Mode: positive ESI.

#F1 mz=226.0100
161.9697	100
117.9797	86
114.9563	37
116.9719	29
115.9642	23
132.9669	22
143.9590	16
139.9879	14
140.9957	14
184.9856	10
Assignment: Reads as inorganic or metal-containing ion. Confidence 0.80. Retention time: 383 s.

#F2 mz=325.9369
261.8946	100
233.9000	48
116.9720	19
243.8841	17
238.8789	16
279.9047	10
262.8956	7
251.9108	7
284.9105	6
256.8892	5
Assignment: Reads as inorganic or metal-containing ion. Confidence 0.80. Retention time: 383 s.

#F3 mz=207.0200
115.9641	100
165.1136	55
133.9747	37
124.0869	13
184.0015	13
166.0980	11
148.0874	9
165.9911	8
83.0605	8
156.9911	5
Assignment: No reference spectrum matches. No formula scored well. Retention time: 384 s.

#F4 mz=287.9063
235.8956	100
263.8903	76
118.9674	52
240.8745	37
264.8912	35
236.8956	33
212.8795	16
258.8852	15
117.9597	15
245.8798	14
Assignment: Reads as inorganic or metal-containing ion. Confidence 0.80. Retention time: 385 s.

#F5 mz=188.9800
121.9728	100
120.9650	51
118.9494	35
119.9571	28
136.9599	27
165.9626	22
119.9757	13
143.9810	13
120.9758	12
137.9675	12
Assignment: Reads as inorganic or metal-containing ion. Confidence 0.80. Retention time: 385 s.

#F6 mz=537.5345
282.2786	100	C18H36NO+
281.2950	30	C18H37N2+
299.3058	22	C18H39N2O+
537.5410	3	precursor
Assignment: Likely N-[2-(hexadecanoylamino)ethyl]hexadecanamide, CCCCCCCCCCCCCCCC(=O)NCCNC(=O)CCCCCCCCCCCCCCC or a close isomer (C34H68N2O2, [M+H]+). Likely class: Fatty Acyls. Confidence 0.73. Retention time: 386 s.
Structure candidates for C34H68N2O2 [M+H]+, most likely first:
  N-[2-(hexadecanoylamino)ethyl]hexadecanamide, CCCCCCCCCCCCCCCC(=O)NCCNC(=O)CCCCCCCCCCCCCCC, p=73%
  2-hexyl-N-[2-(2-hexyldecanoylamino)ethyl]decanamide, CCCCCCCCC(CCCCCC)C(=O)NCCNC(=O)C(CCCCCC)CCCCCCCC, p=4%
  none of these, p=23%

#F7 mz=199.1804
74.0967	100	C4H12N+
100.0757	31	C5H10NO+ (C6H13N lost)
199.1801	25	precursor
132.9903	14
139.0866	13
158.1536	8	C9H20NO+ (C2H3N lost)
131.9961	6
170.1773	6
135.9701	5
117.9595	4
Assignment: C11H23N2O+; most likely C11H22N2O as [M+H]+. No structure assigned. Confidence 0.83. Retention time: 387 s.
Structure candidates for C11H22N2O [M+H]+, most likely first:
  3-cyclohexyl-1,1-diethylurea, CCN(CC)C(=O)NC1CCCCC1, p=36%
  none of these, p=64%

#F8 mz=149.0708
149.0710	100	precursor
68.0499	20	C4H6N+ (C4H3NO lost)
107.0607	4	C6H7N2+ (C2H2O lost)
109.0397	3	C5H5N2O+ (C3H4 lost)
129.0020	3
63.9698	3
Assignment: C8H9N2O+; most likely C8H8N2O as [M+H]+. No structure assigned. Confidence 0.90. Retention time: 389 s.
Structure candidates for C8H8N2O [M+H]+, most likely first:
  3-(1H-pyrrol-2-yl)-2H-oxazine, C1=CONC(c2ccc[nH]2)=C1, p=14%
  1-(1H-pyrrol-2-yl)-2H-pyrrol-3-one, O=C1C=CN(c2ccc[nH]2)C1, p=8%
  1-pyrrol-1-yl-3H-pyrrol-2-one, O=C1CC=CN1n1cccc1, p=3%
  none of these, p=75%

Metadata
Source given for the study: environmental samples
Instrument: Q Exactive
Preparation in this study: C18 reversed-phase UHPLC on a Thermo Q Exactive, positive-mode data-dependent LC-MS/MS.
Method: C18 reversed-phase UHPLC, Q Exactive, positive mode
Data set: EMP 500 Metabolomics
Tags: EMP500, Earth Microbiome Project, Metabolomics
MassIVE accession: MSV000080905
